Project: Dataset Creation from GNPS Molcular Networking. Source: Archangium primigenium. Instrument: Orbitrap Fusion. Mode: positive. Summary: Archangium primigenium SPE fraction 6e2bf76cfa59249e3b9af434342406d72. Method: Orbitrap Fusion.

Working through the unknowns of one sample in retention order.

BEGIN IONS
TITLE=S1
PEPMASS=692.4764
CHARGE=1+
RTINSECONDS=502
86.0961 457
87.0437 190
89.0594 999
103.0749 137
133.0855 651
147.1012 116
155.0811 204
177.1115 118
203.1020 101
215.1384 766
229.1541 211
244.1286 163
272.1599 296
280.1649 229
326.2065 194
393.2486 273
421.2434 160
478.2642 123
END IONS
Low-mass fragments fit 155.0811 C7H11N2O2+, 147.1012 C7H15O3+, 133.0855 C6H13O3+, 103.0749 C5H11O2+, 89.0594 C4H9O2+, 87.0437 C4H7O2+, 86.0961 C5H12N+. Often a marker: 133.0855 (polyethylene glycol unit), 89.0594 (polyethylene glycol unit), 86.0961 (leucine or isoleucine immonium); isomers are possible. No formula scored well. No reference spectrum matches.

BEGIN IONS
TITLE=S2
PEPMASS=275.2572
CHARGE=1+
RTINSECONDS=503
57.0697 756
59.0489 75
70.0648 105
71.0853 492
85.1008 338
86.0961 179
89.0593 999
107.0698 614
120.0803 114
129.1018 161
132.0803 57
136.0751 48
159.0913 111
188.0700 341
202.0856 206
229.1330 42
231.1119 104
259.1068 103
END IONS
Low-mass fragments fit 107.0698 C4H11O3+, 89.0593 C4H9O2+, 85.1008 C6H13+, 71.0853 C5H11+, 70.0648 C4H8N+, 59.0489 C3H7O+, 57.0697 C4H9+. Often a marker: 89.0593 (polyethylene glycol unit); isomers are possible. No formula scored well. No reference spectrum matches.

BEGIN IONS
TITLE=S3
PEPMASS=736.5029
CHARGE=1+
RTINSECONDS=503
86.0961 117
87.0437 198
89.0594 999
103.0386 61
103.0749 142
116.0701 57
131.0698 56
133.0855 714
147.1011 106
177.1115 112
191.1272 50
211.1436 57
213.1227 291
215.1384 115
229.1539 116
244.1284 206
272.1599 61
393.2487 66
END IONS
Low-mass fragments fit 147.1011 C7H15O3+, 133.0855 C6H13O3+, 131.0698 C6H11O3+, 116.0701 C5H10NO2+, 103.0749 C5H11O2+, 103.0386 C4H7O3+, 89.0594 C4H9O2+, 87.0437 C4H7O2+, 86.0961 C5H12N+. Often a marker: 133.0855 (polyethylene glycol unit), 89.0594 (polyethylene glycol unit); isomers are possible. No formula scored well. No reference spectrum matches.

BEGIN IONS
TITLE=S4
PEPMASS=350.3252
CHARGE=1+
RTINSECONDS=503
57.0697 240 C4H9+
59.0489 92 C3H7O+
70.0649 316
71.0853 233 C5H11+
72.0806 82
85.1008 175 C6H13+
86.0961 148
87.0437 323 C4H7O2+
89.0593 363
101.0593 692 C5H9O2+
116.0701 66
133.0854 117
151.0960 320 C6H15O4+ loss of C13H29N
227.1999 999
228.2032 117
309.0721 82
310.0711 71
328.0813 84
END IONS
Ion formula probably C19H44NO4+. Confidence 0.55.

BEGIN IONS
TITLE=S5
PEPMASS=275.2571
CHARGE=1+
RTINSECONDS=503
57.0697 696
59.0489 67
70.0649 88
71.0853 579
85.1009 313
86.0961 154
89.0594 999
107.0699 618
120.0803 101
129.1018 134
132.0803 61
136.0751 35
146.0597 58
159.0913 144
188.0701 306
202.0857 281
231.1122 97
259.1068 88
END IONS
Low-mass fragments fit 107.0699 C4H11O3+, 89.0594 C4H9O2+, 85.1009 C6H13+, 71.0853 C5H11+, 70.0649 C4H8N+, 59.0489 C3H7O+, 57.0697 C4H9+. Often a marker: 89.0594 (polyethylene glycol unit); isomers are possible. No formula scored well. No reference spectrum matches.

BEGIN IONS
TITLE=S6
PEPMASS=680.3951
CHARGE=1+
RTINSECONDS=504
86.0961 104 C5H12N+
89.0594 87
133.0854 38
167.0809 33
169.1330 39
184.1076 63 C8H14N3O2+
195.0758 52 C9H11N2O3+
212.1023 606 C9H14N3O3+
214.1431 136 C11H20NO3+
229.1540 999 C11H21N2O3+
230.1576 67
242.1379 63 C12H20NO4+
244.1285 143 C10H18N3O4+
314.1701 84 C14H24N3O5+
343.1965 64 C15H27N4O5+
423.2226 38
440.2490 189 C20H34N5O6+
473.1497 67
END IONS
Ion formula probably C32H54N7O9+. Confidence 0.87.

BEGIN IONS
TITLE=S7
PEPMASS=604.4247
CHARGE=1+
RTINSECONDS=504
70.0649 764
72.0805 245
86.0961 144
87.0437 184 C4H7O2+
89.0594 999 C4H9O2+
103.0750 149 C5H11O2+
116.0702 189
133.0855 581 C6H13O3+
147.1011 142 C7H15O3+
184.0751 243 C12H10NO+
197.1277 146
227.1021 218
229.0965 395
229.1540 167
233.1278 369
261.1225 434
326.1702 266
489.2326 200
END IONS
Ion formula probably C28H62NO12+. This spectrum alone may not be enough to confirm it. Confidence 0.62.

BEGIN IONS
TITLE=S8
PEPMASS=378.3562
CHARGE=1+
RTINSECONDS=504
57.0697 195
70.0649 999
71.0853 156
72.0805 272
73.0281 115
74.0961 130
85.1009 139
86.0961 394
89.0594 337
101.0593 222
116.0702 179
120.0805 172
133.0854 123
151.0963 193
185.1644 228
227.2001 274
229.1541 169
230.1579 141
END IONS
Low-mass fragments fit 151.0963 C6H15O4+, 133.0854 C6H13O3+, 120.0805 C8H10N+, 116.0702 C5H10NO2+, 101.0593 C5H9O2+, 89.0594 C4H9O2+, 86.0961 C5H12N+, 85.1009 C6H13+, 74.0961 C4H12N+, 73.0281 C3H5O2+, 72.0805 C4H10N+, 71.0853 C5H11+, 70.0649 C4H8N+, 57.0697 C4H9+. Often a marker: 120.0805 (phenylalanine immonium), 89.0594 (polyethylene glycol unit), 86.0961 (leucine or isoleucine immonium); isomers are possible. No formula scored well. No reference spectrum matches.

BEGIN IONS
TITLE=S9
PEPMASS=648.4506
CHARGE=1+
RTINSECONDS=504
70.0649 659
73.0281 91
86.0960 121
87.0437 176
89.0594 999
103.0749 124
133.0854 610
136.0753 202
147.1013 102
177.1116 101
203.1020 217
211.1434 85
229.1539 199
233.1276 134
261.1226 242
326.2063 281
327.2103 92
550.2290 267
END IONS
Low-mass fragments fit 147.1013 C7H15O3+, 136.0753 C8H10NO+, 133.0854 C6H13O3+, 103.0749 C5H11O2+, 89.0594 C4H9O2+, 87.0437 C4H7O2+, 86.0960 C5H12N+, 73.0281 C3H5O2+, 70.0649 C4H8N+. Often a marker: 136.0753 (tyrosine immonium), 133.0854 (polyethylene glycol unit), 89.0594 (polyethylene glycol unit); isomers are possible. No formula scored well. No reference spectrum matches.

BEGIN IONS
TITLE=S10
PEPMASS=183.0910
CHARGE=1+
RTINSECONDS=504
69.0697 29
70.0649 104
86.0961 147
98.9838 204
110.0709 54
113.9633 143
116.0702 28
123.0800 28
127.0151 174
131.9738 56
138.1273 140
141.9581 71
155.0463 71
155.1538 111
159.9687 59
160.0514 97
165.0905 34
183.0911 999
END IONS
Ion formula probably C12H11N2+. This spectrum alone may not be enough to confirm it.

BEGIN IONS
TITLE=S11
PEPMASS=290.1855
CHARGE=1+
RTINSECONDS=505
57.0697 263 C4H9+
70.0649 200 C4H8N+
71.0853 252 C5H11+
85.1009 184 C6H13+
86.0961 303 C5H12N+
87.0438 170 C4H7O2+
89.0594 329
107.0700 66
110.0708 112 C5H8N3+ loss of C11H16O2
116.0702 168 C5H10NO2+ loss of C11H14N2
117.0735 49
151.0959 50
178.0857 763 C10H12NO2+ loss of C6H12N2
181.0965 99 C9H13N2O2+ loss of C7H11N
227.2000 136
245.1277 999 C14H17N2O2+ loss of C2H7N
246.1311 106
251.1491 44
END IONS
Ion formula probably C16H24N3O2+. Confidence 0.52.

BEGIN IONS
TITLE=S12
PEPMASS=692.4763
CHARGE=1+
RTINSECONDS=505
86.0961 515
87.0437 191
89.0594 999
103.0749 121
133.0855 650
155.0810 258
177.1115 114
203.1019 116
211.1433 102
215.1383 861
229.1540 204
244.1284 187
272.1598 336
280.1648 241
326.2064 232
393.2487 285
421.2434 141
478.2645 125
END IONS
Low-mass fragments fit 155.0810 C7H11N2O2+, 133.0855 C6H13O3+, 103.0749 C5H11O2+, 89.0594 C4H9O2+, 87.0437 C4H7O2+, 86.0961 C5H12N+. Often a marker: 133.0855 (polyethylene glycol unit), 89.0594 (polyethylene glycol unit), 86.0961 (leucine or isoleucine immonium); isomers are possible. No formula scored well. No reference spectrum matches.

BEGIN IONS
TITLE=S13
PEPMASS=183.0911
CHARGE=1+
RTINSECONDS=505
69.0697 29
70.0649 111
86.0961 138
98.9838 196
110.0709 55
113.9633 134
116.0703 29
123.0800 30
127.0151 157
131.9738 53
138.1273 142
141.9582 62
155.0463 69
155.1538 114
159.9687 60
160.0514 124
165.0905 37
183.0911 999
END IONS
Low-mass fragments fit 86.0961 C5H12N+. Often a marker: 86.0961 (leucine or isoleucine immonium); isomers are possible. No formula scored well. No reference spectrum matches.

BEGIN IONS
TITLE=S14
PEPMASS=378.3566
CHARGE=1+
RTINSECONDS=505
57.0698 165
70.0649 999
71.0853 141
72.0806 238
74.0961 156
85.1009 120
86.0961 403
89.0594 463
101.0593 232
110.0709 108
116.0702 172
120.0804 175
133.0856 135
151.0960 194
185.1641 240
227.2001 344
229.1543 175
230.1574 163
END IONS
Low-mass fragments fit 151.0960 C6H15O4+, 133.0856 C6H13O3+, 120.0804 C8H10N+, 116.0702 C5H10NO2+, 110.0709 C5H8N3+, 101.0593 C5H9O2+, 89.0594 C4H9O2+, 86.0961 C5H12N+, 85.1009 C6H13+, 74.0961 C4H12N+, 72.0806 C4H10N+, 71.0853 C5H11+, 70.0649 C4H8N+, 57.0698 C4H9+. Often a marker: 120.0804 (phenylalanine immonium), 89.0594 (polyethylene glycol unit), 86.0961 (leucine or isoleucine immonium); isomers are possible. No formula scored well. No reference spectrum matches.

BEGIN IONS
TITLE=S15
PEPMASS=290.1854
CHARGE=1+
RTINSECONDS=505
57.0697 285 C4H9+
70.0649 174 C4H8N+
71.0853 249 C5H11+
85.1009 174 C6H13+
86.0961 314 C5H12N+
87.0437 162 C4H7O2+
89.0594 348
107.0699 66
110.0709 103 C5H8N3+ loss of C11H16O2
116.0702 146 C5H10NO2+ loss of C11H14N2
151.0961 47
178.0857 922 C10H12NO2+ loss of C6H12N2
181.0966 99 C9H13N2O2+ loss of C7H11N
223.1548 45
227.2000 129
245.0944 55
245.1276 999 C14H17N2O2+ loss of C2H7N
246.1314 116
END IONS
Ion formula probably C16H24N3O2+. Confidence 0.52.

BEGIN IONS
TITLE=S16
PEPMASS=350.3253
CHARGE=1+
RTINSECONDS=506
57.0697 218 C4H9+
59.0490 86 C3H7O+
70.0649 251
71.0853 219 C5H11+
72.0804 73
85.1009 167 C6H13+
86.0961 126
87.0437 370 C4H7O2+
89.0594 409
101.0593 677 C5H9O2+
133.0855 124
151.0959 332 C6H15O4+ loss of C13H29N
227.1999 999
228.2029 101
265.0820 64
309.0727 89
310.0724 77
328.0818 86
END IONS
Ion formula probably C19H44NO4+. Class: Organooxygen compounds. Confidence 0.88.

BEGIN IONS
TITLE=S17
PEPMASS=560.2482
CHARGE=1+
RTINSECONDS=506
70.0649 842 C4H8N+
89.0594 637
130.0647 554 C9H8N+
133.0855 396
136.0753 265 C8H10NO+
188.0700 408 C11H10NO2+
205.0965 542 C11H13N2O2+
206.1169 272 C12H16NO2+
229.1541 303 C11H21N2O3+
245.1124 319 C10H17N2O5+
245.1278 920 C14H17N2O2+
263.1382 313 C14H19N2O3+
264.1418 271
270.1230 749 C15H16N3O2+
298.1179 213 C16H16N3O3+
316.1283 999 C16H18N3O4+
360.1909 284 C19H26N3O4+
361.1940 627
END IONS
Ion formula probably C30H34N5O6+. Confidence 0.65.

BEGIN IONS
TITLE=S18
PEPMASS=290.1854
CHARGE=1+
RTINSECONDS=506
57.0697 288 C4H9+
70.0649 181 C4H8N+
71.0853 240 C5H11+
85.1009 191 C6H13+
86.0961 323 C5H12N+
87.0437 168 C4H7O2+
89.0594 364
107.0699 73
110.0708 95 C5H8N3+ loss of C11H16O2
116.0702 146 C5H10NO2+ loss of C11H14N2
117.0737 40
151.0961 48
178.0857 999 C10H12NO2+ loss of C6H12N2
181.0966 87 C9H13N2O2+ loss of C7H11N
227.2001 154
245.1276 970 C14H17N2O2+ loss of C2H7N
246.1312 85
251.1491 38
END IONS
Ion formula probably C16H24N3O2+. Confidence 0.52.

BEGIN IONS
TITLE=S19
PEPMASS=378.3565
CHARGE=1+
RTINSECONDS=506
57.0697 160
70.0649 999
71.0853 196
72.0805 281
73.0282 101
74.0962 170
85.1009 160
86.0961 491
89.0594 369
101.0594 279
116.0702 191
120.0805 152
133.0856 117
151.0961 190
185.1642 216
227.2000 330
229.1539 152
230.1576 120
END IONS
Low-mass fragments fit 151.0961 C6H15O4+, 133.0856 C6H13O3+, 120.0805 C8H10N+, 116.0702 C5H10NO2+, 101.0594 C5H9O2+, 89.0594 C4H9O2+, 86.0961 C5H12N+, 85.1009 C6H13+, 74.0962 C4H12N+, 73.0282 C3H5O2+, 72.0805 C4H10N+, 71.0853 C5H11+, 70.0649 C4H8N+, 57.0697 C4H9+. Often a marker: 120.0805 (phenylalanine immonium), 89.0594 (polyethylene glycol unit), 86.0961 (leucine or isoleucine immonium); isomers are possible. No formula scored well. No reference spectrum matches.

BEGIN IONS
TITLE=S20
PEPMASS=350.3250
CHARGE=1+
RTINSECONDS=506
57.0697 222 C4H9+
59.0490 87 C3H7O+
70.0649 204
71.0853 225 C5H11+
85.1009 137 C6H13+
86.0962 88
87.0437 305 C4H7O2+
89.0594 355
101.0593 683 C5H9O2+
133.0855 113
151.0960 298 C6H15O4+ loss of C13H29N
227.2000 999
228.2030 101
265.0832 90
309.0726 109
310.0720 84
327.0836 76
328.0816 71
END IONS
Ion formula probably C19H44NO4+. Confidence 0.55.

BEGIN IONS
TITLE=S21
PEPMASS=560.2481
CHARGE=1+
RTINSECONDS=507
70.0649 717 C4H8N+
89.0593 542
130.0646 575 C9H8N+
133.0854 309
136.0751 217 C8H10NO+
188.0699 468 C11H10NO2+
205.0964 528 C11H13N2O2+
206.1167 227 C12H16NO2+
229.1539 306 C11H21N2O3+
245.1123 266 C10H17N2O5+
245.1277 959 C14H17N2O2+
263.1381 314 C14H19N2O3+
264.1415 242
270.1229 776 C15H16N3O2+
298.1177 184 C16H16N3O3+
316.1281 999 C16H18N3O4+
360.1907 339 C19H26N3O4+
361.1938 609
END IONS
Ion formula probably C30H34N5O6+. Confidence 0.65.

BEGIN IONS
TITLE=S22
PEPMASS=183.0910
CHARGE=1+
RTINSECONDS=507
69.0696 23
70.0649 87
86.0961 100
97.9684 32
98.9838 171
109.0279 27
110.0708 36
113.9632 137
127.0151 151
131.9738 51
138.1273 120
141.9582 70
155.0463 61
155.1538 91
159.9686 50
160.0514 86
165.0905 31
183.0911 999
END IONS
Low-mass fragments fit 86.0961 C5H12N+. Often a marker: 86.0961 (leucine or isoleucine immonium); isomers are possible. No formula scored well. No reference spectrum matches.

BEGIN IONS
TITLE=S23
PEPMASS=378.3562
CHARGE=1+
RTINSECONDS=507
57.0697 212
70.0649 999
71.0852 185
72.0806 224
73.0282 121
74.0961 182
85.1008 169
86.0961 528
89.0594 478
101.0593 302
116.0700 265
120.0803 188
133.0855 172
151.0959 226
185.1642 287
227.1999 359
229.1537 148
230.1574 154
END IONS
Low-mass fragments fit 151.0959 C6H15O4+, 133.0855 C6H13O3+, 120.0803 C8H10N+, 116.0700 C5H10NO2+, 101.0593 C5H9O2+, 89.0594 C4H9O2+, 86.0961 C5H12N+, 85.1008 C6H13+, 74.0961 C4H12N+, 73.0282 C3H5O2+, 72.0806 C4H10N+, 71.0852 C5H11+, 70.0649 C4H8N+, 57.0697 C4H9+. Often a marker: 133.0855 (polyethylene glycol unit), 120.0803 (phenylalanine immonium), 89.0594 (polyethylene glycol unit); isomers are possible. No formula scored well. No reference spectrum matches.

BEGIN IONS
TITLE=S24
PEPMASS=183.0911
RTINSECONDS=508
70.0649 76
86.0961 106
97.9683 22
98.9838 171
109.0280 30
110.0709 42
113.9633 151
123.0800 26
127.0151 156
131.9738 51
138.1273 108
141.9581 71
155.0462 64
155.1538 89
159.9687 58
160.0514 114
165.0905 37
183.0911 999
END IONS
Low-mass fragments fit 86.0961 C5H12N+. Often a marker: 86.0961 (leucine or isoleucine immonium); isomers are possible. No formula scored well. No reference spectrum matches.

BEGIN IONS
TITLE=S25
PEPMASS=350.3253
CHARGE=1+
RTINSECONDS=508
57.0697 245 C4H9+
59.0490 79 C3H7O+
70.0649 267
71.0853 256 C5H11+
85.1008 156 C6H13+
86.0961 129
87.0437 330 C4H7O2+
89.0594 402
101.0593 728 C5H9O2+
133.0854 137
151.0960 342 C6H15O4+ loss of C13H29N
227.1999 999
228.2031 114
265.0837 71
309.0728 120
310.0712 78
327.0836 74
328.0819 102
END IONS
Ion formula probably C19H44NO4+. Class: Organooxygen compounds. Confidence 0.88.
